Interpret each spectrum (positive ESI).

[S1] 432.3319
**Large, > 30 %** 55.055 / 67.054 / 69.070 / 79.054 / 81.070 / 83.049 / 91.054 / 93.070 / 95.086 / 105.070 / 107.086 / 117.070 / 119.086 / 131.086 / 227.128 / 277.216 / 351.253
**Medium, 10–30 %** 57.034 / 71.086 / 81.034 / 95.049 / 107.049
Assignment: Ion formula probably C23H46NO6+. Another ion of the same compound would help confirm this. Estimated probability 0.77. Eluted at 2.7 min.
Fragment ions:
55.055: C4H7+
57.034: C3H5O+
67.054: C5H7+
69.070: C5H9+
71.086: C5H11+
79.054: C6H7+
81.034: C5H5O+
81.070: C6H9+
83.049: C5H7O+
91.054: C7H7+
93.070: C7H9+
95.049: C6H7O+
95.086: C7H11+
105.070: C8H9+
107.049: C7H7O+
107.086: C8H11+
117.070: C9H9+
119.086: C9H11+
131.086: C10H11+
227.128: C12H19O4+
351.253: C21H35O4+ loss of C2H11NO2

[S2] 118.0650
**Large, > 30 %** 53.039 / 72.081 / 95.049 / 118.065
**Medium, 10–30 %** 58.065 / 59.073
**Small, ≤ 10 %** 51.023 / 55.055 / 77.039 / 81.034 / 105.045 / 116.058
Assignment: Composition C8H8N+; not identified further. Eluted at 3.1 min.

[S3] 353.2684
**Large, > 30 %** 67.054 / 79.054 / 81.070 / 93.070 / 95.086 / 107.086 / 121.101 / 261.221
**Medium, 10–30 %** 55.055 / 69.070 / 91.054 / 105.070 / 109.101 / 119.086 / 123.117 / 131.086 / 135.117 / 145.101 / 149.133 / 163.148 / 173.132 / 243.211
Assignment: A weak lead: MG 18:3, C21H36O4, [M+H]+. Estimated probability 0.57. Eluted at 2.9 min.
Fragment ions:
55.055: C4H7+
67.054: C5H7+
69.070: C5H9+
79.054: C6H7+
81.070: C6H9+
91.054: C7H7+
93.070: C7H9+
95.086: C7H11+
105.070: C8H9+
107.086: C8H11+
109.101: C8H13+
119.086: C9H11+
121.101: C9H13+
123.117: C9H15+
131.086: C10H11+
135.117: C10H15+
145.101: C11H13+
149.133: C11H17+
163.148: C12H19+
173.132: C13H17+
243.211: C18H27+
261.221: C18H29O+ loss of C3H8O3

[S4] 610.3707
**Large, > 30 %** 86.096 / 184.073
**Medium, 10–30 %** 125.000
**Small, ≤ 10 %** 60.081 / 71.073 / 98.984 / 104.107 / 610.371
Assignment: A weak lead: PC 21:1;O2, C29H56NO10P, [M+H]+. Estimated probability 0.97. Eluted at 2.9 min.
Fragment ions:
60.081: C3H10N+
86.096: C5H12N+
98.984: H4O4P+
125.000: C2H6O4P+
184.073: C5H15NO4P+
610.371: C29H57NO10P+ precursor

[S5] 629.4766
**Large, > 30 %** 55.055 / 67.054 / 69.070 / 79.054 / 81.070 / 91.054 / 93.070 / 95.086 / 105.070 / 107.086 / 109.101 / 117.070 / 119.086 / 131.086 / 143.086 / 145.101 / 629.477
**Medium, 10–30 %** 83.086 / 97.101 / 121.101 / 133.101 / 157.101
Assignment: Ion formula probably C39H65O6+. Another ion of the same compound would help confirm this. Estimated probability 0.73. Eluted at 2.9 min.
Fragment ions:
55.055: C4H7+
67.054: C5H7+
69.070: C5H9+
79.054: C6H7+
81.070: C6H9+
83.086: C6H11+
91.054: C7H7+
93.070: C7H9+
95.086: C7H11+
97.101: C7H13+
105.070: C8H9+
107.086: C8H11+
109.101: C8H13+
117.070: C9H9+
119.086: C9H11+
121.101: C9H13+
131.086: C10H11+
133.101: C10H13+
143.086: C11H11+
145.101: C11H13+
157.101: C12H13+
629.477: C39H65O6+ precursor

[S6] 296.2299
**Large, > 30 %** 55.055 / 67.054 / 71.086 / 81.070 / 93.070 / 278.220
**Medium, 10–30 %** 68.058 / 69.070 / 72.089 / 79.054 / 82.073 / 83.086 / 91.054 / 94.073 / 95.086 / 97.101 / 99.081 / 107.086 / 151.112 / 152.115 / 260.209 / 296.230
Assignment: Composition C18H31O3+; not identified further. Class: Fatty Acyls. What was isolated is the M+1 isotope of that ion. Estimated probability 0.98. Eluted at 2.8 min.

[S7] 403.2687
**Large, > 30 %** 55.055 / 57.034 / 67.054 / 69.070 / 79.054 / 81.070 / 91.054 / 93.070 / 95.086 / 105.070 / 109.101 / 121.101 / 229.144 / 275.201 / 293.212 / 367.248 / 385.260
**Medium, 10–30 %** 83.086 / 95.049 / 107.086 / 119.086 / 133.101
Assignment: A weak lead: MG 18:2;O3, C21H38O7, [M+H]+. Estimated probability 0.68. Eluted at 2.7 min.
Fragment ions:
55.055: C4H7+
57.034: C3H5O+
67.054: C5H7+
69.070: C5H9+
79.054: C6H7+
81.070: C6H9+
83.086: C6H11+
91.054: C7H7+
93.070: C7H9+
95.049: C6H7O+
95.086: C7H11+
105.070: C8H9+
107.086: C8H11+
109.101: C8H13+
119.086: C9H11+
121.101: C9H13+
133.101: C10H13+
229.144: C12H21O4+
275.201: C18H27O2+
293.212: C18H29O3+
367.248: C21H35O5+ loss of 2 H2O
385.260: C21H37O6+ loss of H2O

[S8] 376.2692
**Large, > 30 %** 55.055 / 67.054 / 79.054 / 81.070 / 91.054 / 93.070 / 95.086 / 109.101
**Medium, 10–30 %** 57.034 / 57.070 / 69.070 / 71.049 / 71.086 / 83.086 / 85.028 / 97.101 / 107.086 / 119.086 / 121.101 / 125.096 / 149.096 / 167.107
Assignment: Ion C19H38NO6+, likely [M+NH4]+ of C19H34O6; structure open. Estimated probability 0.85. Eluted at 3.0 min.
Fragment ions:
55.055: C4H7+
57.034: C3H5O+
57.070: C4H9+
67.054: C5H7+
69.070: C5H9+
71.049: C4H7O+
71.086: C5H11+
79.054: C6H7+
81.070: C6H9+
83.086: C6H11+
85.028: C4H5O2+
91.054: C7H7+
93.070: C7H9+
95.086: C7H11+
97.101: C7H13+
107.086: C8H11+
109.101: C8H13+
119.086: C9H11+
121.101: C9H13+
125.096: C8H13O+
149.096: C10H13O+
167.107: C10H15O2+

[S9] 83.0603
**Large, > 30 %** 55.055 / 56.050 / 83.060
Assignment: Ion C4H7N2+, likely [M+H]+ of C4H6N2; structure open. Eluted at 3.1 min.

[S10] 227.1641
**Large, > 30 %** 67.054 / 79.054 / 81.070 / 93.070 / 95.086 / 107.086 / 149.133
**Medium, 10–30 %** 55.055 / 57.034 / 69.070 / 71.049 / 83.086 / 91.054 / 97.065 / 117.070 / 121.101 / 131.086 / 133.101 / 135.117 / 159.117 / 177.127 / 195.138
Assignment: Ion C13H23O3+, likely [M+H]+ of C13H22O3; structure open. Class: Fatty Acyls. Estimated probability 0.78. Eluted at 3.0 min.
Fragment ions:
55.055: C4H7+
57.034: C3H5O+
67.054: C5H7+
69.070: C5H9+
71.049: C4H7O+
79.054: C6H7+
81.070: C6H9+
83.086: C6H11+
91.054: C7H7+
93.070: C7H9+
95.086: C7H11+
97.065: C6H9O+
107.086: C8H11+
117.070: C9H9+
121.101: C9H13+
131.086: C10H11+ loss of C3H12O3
133.101: C10H13+ loss of C3H10O3
135.117: C10H15+ loss of C3H8O3
149.133: C11H17+ loss of C2H6O3
159.117: C12H15+ loss of CH8O3
177.127: C12H17O+ loss of CH6O2
195.138: C12H19O2+ loss of CH4O

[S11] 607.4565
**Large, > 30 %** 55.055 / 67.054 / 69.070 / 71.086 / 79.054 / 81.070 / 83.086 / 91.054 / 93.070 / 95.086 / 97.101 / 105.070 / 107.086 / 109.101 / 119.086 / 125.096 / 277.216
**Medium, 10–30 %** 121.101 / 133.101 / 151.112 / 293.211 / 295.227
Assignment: Ion formula probably C36H63O7+. Another ion of the same compound would help confirm this. Estimated probability 0.78. Eluted at 2.8 min.
Fragment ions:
55.055: C4H7+
67.054: C5H7+
69.070: C5H9+
71.086: C5H11+
79.054: C6H7+
81.070: C6H9+
83.086: C6H11+
91.054: C7H7+
93.070: C7H9+
95.086: C7H11+
97.101: C7H13+
105.070: C8H9+
107.086: C8H11+
109.101: C8H13+
119.086: C9H11+
121.101: C9H13+
125.096: C8H13O+
133.101: C10H13+
151.112: C10H15O+
277.216: C18H29O2+
293.211: C18H29O3+
295.227: C18H31O3+

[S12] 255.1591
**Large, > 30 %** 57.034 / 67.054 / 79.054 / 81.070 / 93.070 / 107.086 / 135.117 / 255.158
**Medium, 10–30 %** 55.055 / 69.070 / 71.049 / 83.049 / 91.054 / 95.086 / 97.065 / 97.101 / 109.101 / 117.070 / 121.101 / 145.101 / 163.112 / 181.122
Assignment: Ion C14H23O4+, likely [M+H]+ of C14H22O4; structure open. Estimated probability 0.72. Eluted at 2.8 min.
Fragment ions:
55.055: C4H7+
57.034: C3H5O+
67.054: C5H7+
69.070: C5H9+
71.049: C4H7O+
79.054: C6H7+
81.070: C6H9+
83.049: C5H7O+
91.054: C7H7+
93.070: C7H9+
95.086: C7H11+
97.065: C6H9O+
97.101: C7H13+
107.086: C8H11+
109.101: C8H13+
117.070: C9H9+
121.101: C9H13+
135.117: C10H15+
145.101: C11H13+
163.112: C11H15O+ loss of C3H8O3
181.122: C11H17O2+ loss of C3H6O2
255.158: C14H23O4+ precursor

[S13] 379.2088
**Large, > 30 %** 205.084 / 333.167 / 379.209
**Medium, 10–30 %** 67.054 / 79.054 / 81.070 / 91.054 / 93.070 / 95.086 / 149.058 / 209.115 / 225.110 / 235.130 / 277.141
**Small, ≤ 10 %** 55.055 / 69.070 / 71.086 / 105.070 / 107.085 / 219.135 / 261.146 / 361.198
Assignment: A weak lead: FA 18:3;O4 methyl ester, C19H32O6, [M+Na]+. Estimated probability 0.54. Eluted at 3.0 min.
Fragment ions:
55.055: C4H7+
67.054: C5H7+
69.070: C5H9+
71.086: C5H11+
79.054: C6H7+
81.070: C6H9+
91.054: C7H7+
93.070: C7H9+
95.086: C7H11+
105.070: C8H9+
107.085: C8H11+
149.058: C7H10NaO2+
205.084: C10H14NaO3+
209.115: C10H18NaO3+
219.135: C12H20NaO2+
225.110: C10H18NaO4+
235.130: C12H20NaO3+
261.146: C14H22NaO3+
277.141: C14H22NaO4+
333.167: C17H26NaO5+ loss of C2H6O
361.198: C19H30NaO5+ loss of H2O
379.209: C19H32NaO6+ precursor

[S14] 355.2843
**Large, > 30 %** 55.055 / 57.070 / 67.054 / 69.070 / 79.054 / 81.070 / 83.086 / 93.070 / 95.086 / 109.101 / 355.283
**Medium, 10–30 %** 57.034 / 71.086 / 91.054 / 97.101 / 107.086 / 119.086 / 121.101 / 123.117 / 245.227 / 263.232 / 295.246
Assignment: Ion C21H39O4+, likely [M+H]+ of C21H38O4; structure open. Estimated probability 0.93. Eluted at 3.1 min.
Fragment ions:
55.055: C4H7+
57.034: C3H5O+
57.070: C4H9+
67.054: C5H7+
69.070: C5H9+
71.086: C5H11+
79.054: C6H7+
81.070: C6H9+
83.086: C6H11+
91.054: C7H7+
93.070: C7H9+
95.086: C7H11+
97.101: C7H13+
107.086: C8H11+
109.101: C8H13+
119.086: C9H11+
121.101: C9H13+
123.117: C9H15+
245.227: C18H29+
355.283: C21H39O4+ precursor

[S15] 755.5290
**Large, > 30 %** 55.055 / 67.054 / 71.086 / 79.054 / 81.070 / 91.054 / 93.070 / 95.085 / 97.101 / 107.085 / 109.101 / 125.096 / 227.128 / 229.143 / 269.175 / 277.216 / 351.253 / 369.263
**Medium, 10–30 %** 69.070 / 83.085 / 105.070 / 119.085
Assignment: Ion formula probably C42H75O11+. Another ion of the same compound would help confirm this. Estimated probability 0.81. Eluted at 2.8 min.
Fragment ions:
55.055: C4H7+
67.054: C5H7+
69.070: C5H9+
71.086: C5H11+
79.054: C6H7+
81.070: C6H9+
83.085: C6H11+
91.054: C7H7+
93.070: C7H9+
95.085: C7H11+
97.101: C7H13+
105.070: C8H9+
107.085: C8H11+
109.101: C8H13+
119.085: C9H11+
125.096: C8H13O+
227.128: C12H19O4+
229.143: C12H21O4+
269.175: C15H25O4+
277.216: C18H29O2+
351.253: C21H35O4+
369.263: C21H37O5+

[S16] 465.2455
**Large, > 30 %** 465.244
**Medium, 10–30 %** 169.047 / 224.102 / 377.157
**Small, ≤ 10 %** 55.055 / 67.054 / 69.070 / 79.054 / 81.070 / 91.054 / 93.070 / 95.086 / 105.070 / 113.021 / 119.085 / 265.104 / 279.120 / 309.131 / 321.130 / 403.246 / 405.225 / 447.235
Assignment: Ion formula probably C23H38NaO8+. Estimated probability 0.80. Eluted at 2.7 min.
Fragment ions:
55.055: C4H7+
67.054: C5H7+
69.070: C5H9+
79.054: C6H7+
81.070: C6H9+
91.054: C7H7+
93.070: C7H9+
95.086: C7H11+
105.070: C8H9+
113.021: C3H6NaO3+
119.085: C9H11+
169.047: C6H10NaO4+
265.104: C12H18NaO5+
279.120: C13H20NaO5+
309.131: C14H22NaO6+
321.130: C15H22NaO6+
377.157: C18H26NaO7+ loss of C5H12O
403.246: C22H36NaO5+ loss of CH2O3
405.225: C21H34NaO6+ loss of C2H4O2
447.235: C23H36NaO7+ loss of H2O
465.244: C23H38NaO8+ precursor

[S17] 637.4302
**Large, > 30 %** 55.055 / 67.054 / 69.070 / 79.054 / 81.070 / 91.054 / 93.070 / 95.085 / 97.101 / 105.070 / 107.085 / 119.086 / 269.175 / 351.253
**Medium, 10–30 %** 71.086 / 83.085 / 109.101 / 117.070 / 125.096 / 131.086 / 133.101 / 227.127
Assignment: Ion formula probably C36H61O9+. Another ion of the same compound would help confirm this. Estimated probability 0.87. Eluted at 2.8 min.
Fragment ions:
55.055: C4H7+
67.054: C5H7+
69.070: C5H9+
71.086: C5H11+
79.054: C6H7+
81.070: C6H9+
83.085: C6H11+
91.054: C7H7+
93.070: C7H9+
95.085: C7H11+
97.101: C7H13+
105.070: C8H9+
107.085: C8H11+
109.101: C8H13+
117.070: C9H9+
119.086: C9H11+
125.096: C8H13O+
131.086: C10H11+
133.101: C10H13+
227.127: C12H19O4+
269.175: C15H25O4+
351.253: C21H35O4+

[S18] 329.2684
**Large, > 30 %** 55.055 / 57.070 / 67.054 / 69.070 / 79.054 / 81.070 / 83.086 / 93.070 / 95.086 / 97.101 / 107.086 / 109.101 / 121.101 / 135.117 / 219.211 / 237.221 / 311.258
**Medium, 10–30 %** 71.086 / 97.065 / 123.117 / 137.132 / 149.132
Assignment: A weak lead: MG 16:1, C19H36O4, [M+H]+. Estimated probability 0.52. Eluted at 3.1 min.
Fragment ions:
55.055: C4H7+
57.070: C4H9+
67.054: C5H7+
69.070: C5H9+
71.086: C5H11+
79.054: C6H7+
81.070: C6H9+
83.086: C6H11+
93.070: C7H9+
95.086: C7H11+
97.065: C6H9O+
97.101: C7H13+
107.086: C8H11+
109.101: C8H13+
121.101: C9H13+
123.117: C9H15+
135.117: C10H15+
137.132: C10H17+
149.132: C11H17+
219.211: C16H27+
237.221: C16H29O+ loss of C3H8O3
311.258: C19H35O3+ loss of H2O

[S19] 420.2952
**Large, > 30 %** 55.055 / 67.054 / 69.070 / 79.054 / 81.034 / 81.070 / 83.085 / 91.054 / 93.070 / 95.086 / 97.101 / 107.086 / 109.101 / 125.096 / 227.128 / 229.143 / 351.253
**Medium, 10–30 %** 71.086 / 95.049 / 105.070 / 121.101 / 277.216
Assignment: Ion formula probably C21H42NO7+. Estimated probability 0.68. Eluted at 2.8 min.
Fragment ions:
55.055: C4H7+
67.054: C5H7+
69.070: C5H9+
71.086: C5H11+
79.054: C6H7+
81.034: C5H5O+
81.070: C6H9+
83.085: C6H11+
91.054: C7H7+
93.070: C7H9+
95.049: C6H7O+
95.086: C7H11+
97.101: C7H13+
105.070: C8H9+
107.086: C8H11+
109.101: C8H13+
121.101: C9H13+
125.096: C8H13O+
227.128: C12H19O4+
229.143: C12H21O4+
277.216: C18H29O2+

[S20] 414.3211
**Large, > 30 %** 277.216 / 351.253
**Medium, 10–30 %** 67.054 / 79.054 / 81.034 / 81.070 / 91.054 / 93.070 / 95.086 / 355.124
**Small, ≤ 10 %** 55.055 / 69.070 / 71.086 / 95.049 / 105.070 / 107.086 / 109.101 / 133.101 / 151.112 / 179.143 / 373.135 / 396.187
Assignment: Ion formula probably C23H44NO5+. Class: Fatty Acyls. A better scan would help confirm this. Estimated probability 0.89. Eluted at 2.9 min.
Fragment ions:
55.055: C4H7+
67.054: C5H7+
69.070: C5H9+
71.086: C5H11+
79.054: C6H7+
81.034: C5H5O+
81.070: C6H9+
91.054: C7H7+
93.070: C7H9+
95.049: C6H7O+
95.086: C7H11+
105.070: C8H9+
107.086: C8H11+
109.101: C8H13+
133.101: C10H13+
151.112: C10H15O+
179.143: C12H19O+
351.253: C21H35O4+ loss of C2H9NO

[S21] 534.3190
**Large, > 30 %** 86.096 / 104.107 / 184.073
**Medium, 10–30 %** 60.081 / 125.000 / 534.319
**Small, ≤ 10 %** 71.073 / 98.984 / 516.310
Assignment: Probably PC 18:2, C26H48NO8P, as [M+H]+. Estimated probability 0.72. Eluted at 2.7 min.
Fragment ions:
60.081: C3H10N+
86.096: C5H12N+
104.107: C5H14NO+
125.000: C2H6O4P+
184.073: C5H15NO4P+
534.319: C26H49NO8P+ precursor

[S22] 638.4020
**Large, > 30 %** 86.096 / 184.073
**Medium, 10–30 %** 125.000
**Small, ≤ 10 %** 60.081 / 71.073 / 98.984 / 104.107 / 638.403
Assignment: A weak lead: PC 23:1;O2, C31H60NO10P, [M+H]+. Estimated probability 0.64. Eluted at 3.1 min.
Fragment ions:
60.081: C3H10N+
86.096: C5H12N+
125.000: C2H6O4P+
184.073: C5H15NO4P+
638.403: C31H61NO10P+ precursor

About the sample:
Source: Mus musculus
Instrument: Q Exactive
Preparation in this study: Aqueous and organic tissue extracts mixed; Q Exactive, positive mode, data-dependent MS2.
Extract: aqueous and organic extracts mixed
Material: oesophagus tissue
Method: Q Exactive, positive mode, ddMS2
Title: Mice GIMap Oesophagus Positive
